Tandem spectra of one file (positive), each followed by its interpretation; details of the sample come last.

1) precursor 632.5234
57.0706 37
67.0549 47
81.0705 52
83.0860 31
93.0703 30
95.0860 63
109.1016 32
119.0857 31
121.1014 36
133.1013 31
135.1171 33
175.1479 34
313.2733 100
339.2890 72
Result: Ion formula C39H70NO5+; adduct and structure open. Likely class: Glycerolipids. Confidence 1.00. Eluted at 1468 s.
Peak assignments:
- 57.0706 = C4H9+
- 67.0549 = C5H7+
- 81.0705 = C6H9+
- 83.0860 = C6H11+
- 93.0703 = C7H9+
- 95.0860 = C7H11+
- 109.1016 = C8H13+
- 119.0857 = C9H11+
- 121.1014 = C9H13+
- 133.1013 = C10H13+
- 135.1171 = C10H15+
- 175.1479 = C13H19+

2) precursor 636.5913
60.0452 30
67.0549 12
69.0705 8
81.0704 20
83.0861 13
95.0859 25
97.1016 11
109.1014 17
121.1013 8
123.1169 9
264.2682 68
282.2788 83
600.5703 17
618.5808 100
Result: Ion formula C40H78NO4+; adduct and structure open. Confidence 0.98. Eluted at 1492 s.
Peak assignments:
- 60.0452 = C2H6NO+
- 67.0549 = C5H7+
- 69.0705 = C5H9+
- 81.0704 = C6H9+
- 83.0861 = C6H11+
- 95.0859 = C7H11+
- 97.1016 = C7H13+
- 109.1014 = C8H13+
- 121.1013 = C9H13+
- 123.1169 = C9H15+
- 264.2682 = C18H34N+
- 282.2788 = C18H36NO+

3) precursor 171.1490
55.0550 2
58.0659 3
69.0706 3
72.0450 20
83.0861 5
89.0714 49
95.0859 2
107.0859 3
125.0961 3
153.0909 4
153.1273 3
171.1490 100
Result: [M+H]+ of C9H18N2O; a weak lead is 3-Cyclohexyl-1,1-dimethylurea, CN(C)C(=O)NC1CCCCC1 or something close to it. Confidence 0.55. Eluted at 1422 s.
Candidates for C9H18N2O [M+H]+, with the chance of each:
- 32% 3-Cyclohexyl-1,1-dimethylurea, CN(C)C(=O)NC1CCCCC1
- 68% other
Peak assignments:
- 55.0550 = C4H7+
- 58.0659 = C3H8N+
- 69.0706 = C5H9+
- 72.0450 = C3H6NO+
- 83.0861 = C6H11+
- 89.0714 = C3H9N2O+
- 95.0859 = C7H11+
- 107.0859 = C8H11+
- 125.0961 = C8H13O+
- 171.1490 = C9H19N2O+ precursor

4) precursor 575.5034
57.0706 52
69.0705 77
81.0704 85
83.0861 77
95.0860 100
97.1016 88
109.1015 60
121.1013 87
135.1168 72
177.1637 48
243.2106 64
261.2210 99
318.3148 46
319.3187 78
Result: Best ion formula, uncertain: C37H67O4+. Confidence 0.87. Eluted at 1478 s.
Peak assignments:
- 57.0706 = C4H9+
- 69.0705 = C5H9+
- 81.0704 = C6H9+
- 83.0861 = C6H11+
- 95.0860 = C7H11+
- 97.1016 = C7H13+
- 109.1015 = C8H13+
- 121.1013 = C9H13+
- 135.1168 = C10H15+
- 177.1637 = C13H21+
- 243.2106 = C18H27+
- 261.2210 = C18H29O+

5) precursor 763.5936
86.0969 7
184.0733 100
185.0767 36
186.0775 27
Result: Best ion formula, uncertain: C41H84N2O8P+. Confidence 0.68. Eluted at 1442 s.
Peak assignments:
- 86.0969 = C5H12N+
- 184.0733 = C5H15NO4P+

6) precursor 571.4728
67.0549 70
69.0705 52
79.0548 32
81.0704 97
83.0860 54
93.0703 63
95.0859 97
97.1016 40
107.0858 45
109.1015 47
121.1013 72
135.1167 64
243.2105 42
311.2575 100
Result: Ion formula C37H63O4+; adduct and structure open. Likely class: Glycerolipids. Confidence 0.93. Eluted at 1419 s.
Peak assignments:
- 67.0549 = C5H7+
- 69.0705 = C5H9+
- 79.0548 = C6H7+
- 81.0704 = C6H9+
- 83.0860 = C6H11+
- 93.0703 = C7H9+
- 95.0859 = C7H11+
- 97.1016 = C7H13+
- 107.0858 = C8H11+
- 109.1015 = C8H13+
- 121.1013 = C9H13+
- 135.1167 = C10H15+
- 243.2105 = C18H27+

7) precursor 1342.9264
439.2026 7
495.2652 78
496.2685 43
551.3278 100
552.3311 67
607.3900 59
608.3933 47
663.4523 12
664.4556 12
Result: Ion formula C84H130NO8P2+; adduct and structure open. Another ion of the same compound would help confirm this. Some main peaks are unassigned, so the spectrum may be mixed. Eluted at 1435 s.

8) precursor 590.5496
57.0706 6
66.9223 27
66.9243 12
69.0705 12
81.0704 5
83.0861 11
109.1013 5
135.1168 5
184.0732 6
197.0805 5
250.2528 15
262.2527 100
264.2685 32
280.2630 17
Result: Tentatively the lipid Cer 38:3;O2 (C38H71NO3, [M+H]+). Confidence 0.62. Eluted at 1468 s.
Peak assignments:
- 57.0706 = C4H9+
- 69.0705 = C5H9+
- 81.0704 = C6H9+
- 83.0861 = C6H11+
- 109.1013 = C8H13+
- 135.1168 = C10H15+
- 250.2528 = C17H32N+
- 262.2527 = C18H32N+
- 264.2685 = C18H34N+

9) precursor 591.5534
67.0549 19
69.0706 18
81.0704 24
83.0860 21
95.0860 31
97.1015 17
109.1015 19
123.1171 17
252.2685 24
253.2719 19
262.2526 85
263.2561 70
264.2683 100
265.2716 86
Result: Low-mass fragments fit 123.1171 C9H15+, 109.1015 C8H13+, 97.1015 C7H13+, 95.0860 C7H11+, 83.0860 C6H11+, 81.0704 C6H9+, 67.0549 C5H7+. No confident formula. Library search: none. Eluted at 1462 s.

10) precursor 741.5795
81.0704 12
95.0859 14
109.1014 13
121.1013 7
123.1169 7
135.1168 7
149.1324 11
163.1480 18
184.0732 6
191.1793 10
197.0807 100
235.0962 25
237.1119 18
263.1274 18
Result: Low-mass fragments fit 163.1480 C12H19+, 149.1324 C11H17+, 135.1168 C10H15+, 123.1169 C9H15+, 121.1013 C9H13+, 109.1014 C8H13+, 95.0859 C7H11+, 81.0704 C6H9+. No confident formula. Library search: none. Eluted at 1439 s.

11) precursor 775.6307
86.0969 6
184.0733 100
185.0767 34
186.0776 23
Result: Probably SM 38:1;O3, C43H88N2O7P, as [M]+. Confidence 0.83. Eluted at 1465 s.
Peak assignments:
- 86.0969 = C5H12N+
- 184.0733 = C5H15NO4P+

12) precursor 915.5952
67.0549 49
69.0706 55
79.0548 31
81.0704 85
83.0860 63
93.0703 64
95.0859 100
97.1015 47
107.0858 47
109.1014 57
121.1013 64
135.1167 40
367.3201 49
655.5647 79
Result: Low-mass fragments fit 135.1167 C10H15+, 121.1013 C9H13+, 109.1014 C8H13+, 107.0858 C8H11+, 97.1015 C7H13+, 95.0859 C7H11+, 93.0703 C7H9+, 83.0860 C6H11+, 81.0704 C6H9+, 79.0548 C6H7+. No confident formula. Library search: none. Eluted at 1422 s.

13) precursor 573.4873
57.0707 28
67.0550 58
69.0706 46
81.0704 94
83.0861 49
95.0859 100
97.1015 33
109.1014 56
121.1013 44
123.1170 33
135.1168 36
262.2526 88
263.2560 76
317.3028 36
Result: Best ion formula, uncertain: C37H65O4+. The call may need more than this one scan. Confidence 0.58. Eluted at 1452 s.
Peak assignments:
- 57.0707 = C4H9+
- 67.0550 = C5H7+
- 69.0706 = C5H9+
- 81.0704 = C6H9+
- 83.0861 = C6H11+
- 95.0859 = C7H11+
- 97.1015 = C7H13+
- 109.1014 = C8H13+
- 121.1013 = C9H13+
- 123.1170 = C9H15+
- 135.1168 = C10H15+

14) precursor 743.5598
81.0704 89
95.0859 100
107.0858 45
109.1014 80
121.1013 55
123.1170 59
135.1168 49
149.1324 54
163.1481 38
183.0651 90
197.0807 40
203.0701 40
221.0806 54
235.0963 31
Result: Formula candidates: C49H75O5+, score 0.63; C42H80O8P+, score 0.12. The first would be C49H74O5 as [M+H]+. If C49H75O5+: peaks explained: 235.0963 C13H15O4+, 221.0806 C12H13O4+, 203.0701 C12H11O3+, 197.0807 C10H13O4+, 183.0651 C9H11O4+, 163.1481 C12H19+, 149.1324 C11H17+, 135.1168 C10H15+, 123.1170 C9H15+, 121.1013 C9H13+, 109.1014 C8H13+, 107.0858 C8H11+, 95.0859 C7H11+, 81.0704 C6H9+. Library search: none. Eluted at 1495 s.

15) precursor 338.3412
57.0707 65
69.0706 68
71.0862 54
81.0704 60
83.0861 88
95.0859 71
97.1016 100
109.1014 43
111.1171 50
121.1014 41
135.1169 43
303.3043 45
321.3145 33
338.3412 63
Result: Likely formula C22H43NO ([M+H]+, ion C22H44NO+). Likely class: Fatty Acyls. Confidence 0.95. Eluted at 1469 s.
Peak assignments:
- 57.0707 = C4H9+
- 69.0706 = C5H9+
- 71.0862 = C5H11+
- 81.0704 = C6H9+
- 83.0861 = C6H11+
- 95.0859 = C7H11+
- 97.1016 = C7H13+
- 109.1014 = C8H13+
- 111.1171 = C8H15+
- 121.1014 = C9H13+
- 135.1169 = C10H15+
- 303.3043 = C22H39+
- 338.3412 = C22H44NO+ precursor

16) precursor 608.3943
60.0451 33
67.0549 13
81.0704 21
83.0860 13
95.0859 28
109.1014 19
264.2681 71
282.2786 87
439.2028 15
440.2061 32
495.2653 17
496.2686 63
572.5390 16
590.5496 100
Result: Best ion formula, uncertain: C38H56O4P+. What was isolated is the M+1 isotope of that ion. Eluted at 1435 s.

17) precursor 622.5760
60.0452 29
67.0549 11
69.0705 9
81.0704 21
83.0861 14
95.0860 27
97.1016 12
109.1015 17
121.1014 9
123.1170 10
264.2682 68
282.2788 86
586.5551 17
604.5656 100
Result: Ion formula C39H76NO4+; adduct and structure open. Confidence 0.99. Eluted at 1465 s.
Peak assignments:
- 60.0452 = C2H6NO+
- 67.0549 = C5H7+
- 69.0705 = C5H9+
- 81.0704 = C6H9+
- 83.0861 = C6H11+
- 95.0860 = C7H11+
- 97.1016 = C7H13+
- 109.1015 = C8H13+
- 121.1014 = C9H13+
- 123.1170 = C9H15+
- 264.2682 = C18H34N+
- 282.2788 = C18H36NO+

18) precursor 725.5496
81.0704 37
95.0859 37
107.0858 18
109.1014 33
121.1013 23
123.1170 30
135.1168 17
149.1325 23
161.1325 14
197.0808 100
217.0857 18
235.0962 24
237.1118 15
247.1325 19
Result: Low-mass fragments fit 161.1325 C12H17+, 149.1325 C11H17+, 135.1168 C10H15+, 123.1170 C9H15+, 121.1013 C9H13+, 109.1014 C8H13+, 107.0858 C8H11+, 95.0859 C7H11+, 81.0704 C6H9+. No confident formula. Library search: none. Eluted at 1495 s.

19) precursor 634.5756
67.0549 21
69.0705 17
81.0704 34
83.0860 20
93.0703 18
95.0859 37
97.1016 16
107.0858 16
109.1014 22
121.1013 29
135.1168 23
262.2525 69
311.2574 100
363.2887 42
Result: Best ion formula, uncertain: C40H76NO4+. Confidence 0.55. Eluted at 1475 s.
Peak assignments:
- 67.0549 = C5H7+
- 69.0705 = C5H9+
- 81.0704 = C6H9+
- 83.0860 = C6H11+
- 93.0703 = C7H9+
- 95.0859 = C7H11+
- 97.1016 = C7H13+
- 107.0858 = C8H11+
- 109.1014 = C8H13+
- 121.1013 = C9H13+
- 135.1168 = C10H15+
- 262.2525 = C18H32N+

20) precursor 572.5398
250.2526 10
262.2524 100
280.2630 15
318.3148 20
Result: Ion formula C38H70NO2+; adduct and structure open. Eluted at 1439 s.

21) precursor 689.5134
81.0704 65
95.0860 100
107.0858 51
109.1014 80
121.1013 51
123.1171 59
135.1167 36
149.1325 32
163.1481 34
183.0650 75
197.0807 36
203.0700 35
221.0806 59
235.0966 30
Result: Formula candidates: C45H69O5+, score 0.60. The first would be C45H68O5 as [M+H]+. If C45H69O5+: peaks explained: 235.0966 C13H15O4+, 221.0806 C12H13O4+, 203.0700 C12H11O3+, 197.0807 C10H13O4+, 183.0650 C9H11O4+, 163.1481 C12H19+, 149.1325 C11H17+, 135.1167 C10H15+, 123.1171 C9H15+, 121.1013 C9H13+, 109.1014 C8H13+, 107.0858 C8H11+, 95.0860 C7H11+, 81.0704 C6H9+. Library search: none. Eluted at 1423 s.

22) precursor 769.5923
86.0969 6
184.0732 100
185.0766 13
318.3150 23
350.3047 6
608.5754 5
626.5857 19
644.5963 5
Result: Tentatively the lipid PC O-36:4 (C44H82NO7P, [M+H]+). What was isolated is the M+1 isotope of that ion. Confidence 0.59. Eluted at 1465 s.

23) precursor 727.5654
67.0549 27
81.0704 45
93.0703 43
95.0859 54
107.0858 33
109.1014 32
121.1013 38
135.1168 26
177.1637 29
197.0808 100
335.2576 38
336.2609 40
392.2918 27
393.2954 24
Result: Low-mass fragments fit 135.1168 C10H15+, 121.1013 C9H13+, 109.1014 C8H13+, 107.0858 C8H11+, 95.0859 C7H11+, 93.0703 C7H9+, 81.0704 C6H9+. No confident formula. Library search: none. Eluted at 1472 s.

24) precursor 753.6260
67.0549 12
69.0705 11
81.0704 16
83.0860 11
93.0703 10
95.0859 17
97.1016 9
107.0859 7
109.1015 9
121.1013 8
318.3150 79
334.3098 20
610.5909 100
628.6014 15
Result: Low-mass fragments fit 121.1013 C9H13+, 109.1015 C8H13+, 107.0859 C8H11+, 97.1016 C7H13+, 95.0859 C7H11+, 93.0703 C7H9+, 83.0860 C6H11+, 81.0704 C6H9+, 69.0705 C5H9+, 67.0549 C5H7+. No confident formula. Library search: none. Eluted at 1485 s.

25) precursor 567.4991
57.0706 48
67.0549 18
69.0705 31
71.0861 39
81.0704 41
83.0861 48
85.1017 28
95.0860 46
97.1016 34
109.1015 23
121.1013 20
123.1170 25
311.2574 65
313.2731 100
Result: Ion formula C35H67O5+; adduct and structure open. Likely class: Glycerolipids. Confidence 1.00. Eluted at 1488 s.
Peak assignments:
- 57.0706 = C4H9+
- 67.0549 = C5H7+
- 69.0705 = C5H9+
- 71.0861 = C5H11+
- 81.0704 = C6H9+
- 83.0861 = C6H11+
- 85.1017 = C6H13+
- 95.0860 = C7H11+
- 97.1016 = C7H13+
- 109.1015 = C8H13+
- 121.1013 = C9H13+
- 123.1170 = C9H15+

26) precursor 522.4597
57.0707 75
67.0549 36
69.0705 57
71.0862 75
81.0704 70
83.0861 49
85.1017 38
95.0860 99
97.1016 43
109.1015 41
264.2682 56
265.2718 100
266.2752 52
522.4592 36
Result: Low-mass fragments fit 109.1015 C8H13+, 97.1016 C7H13+, 95.0860 C7H11+, 85.1017 C6H13+, 83.0861 C6H11+, 81.0704 C6H9+, 71.0862 C5H11+, 69.0705 C5H9+. No confident formula. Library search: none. Eluted at 1409 s.

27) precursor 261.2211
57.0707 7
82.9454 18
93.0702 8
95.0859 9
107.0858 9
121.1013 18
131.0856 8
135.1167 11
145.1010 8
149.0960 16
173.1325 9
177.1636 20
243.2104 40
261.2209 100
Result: Tentatively the lipid FA 18:3 (C18H30O2, [M+H-H2O]+). Confidence 0.52. Eluted at 1422 s.
Peak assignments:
- 57.0707 = C4H9+
- 93.0702 = C7H9+
- 95.0859 = C7H11+
- 107.0858 = C8H11+
- 121.1013 = C9H13+
- 131.0856 = C10H11+
- 135.1167 = C10H15+
- 145.1010 = C11H13+
- 149.0960 = C10H13O+
- 173.1325 = C13H17+
- 177.1636 = C13H21+
- 243.2104 = C18H27+
- 261.2209 = C18H29O+ precursor

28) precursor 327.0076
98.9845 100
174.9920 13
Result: Best ion formula, uncertain: C9H19Cl3O4P+. Eluted at 1432 s.

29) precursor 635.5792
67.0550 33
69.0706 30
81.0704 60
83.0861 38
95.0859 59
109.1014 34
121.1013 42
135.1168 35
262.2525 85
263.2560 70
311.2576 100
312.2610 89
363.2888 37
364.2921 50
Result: Low-mass fragments fit 135.1168 C10H15+, 121.1013 C9H13+, 109.1014 C8H13+, 95.0859 C7H11+, 83.0861 C6H11+, 81.0704 C6H9+. No confident formula. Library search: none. Eluted at 1475 s.

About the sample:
Species named by the depositors: Bathymodiolus antarcticus|1684310
Acquired on: Q Exactive
Preparation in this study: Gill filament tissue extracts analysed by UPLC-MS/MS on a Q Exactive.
Material: gill filament
Project: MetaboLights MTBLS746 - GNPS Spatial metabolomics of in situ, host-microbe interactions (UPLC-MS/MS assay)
Keywords: GNPS Metabolomics MetaboLights
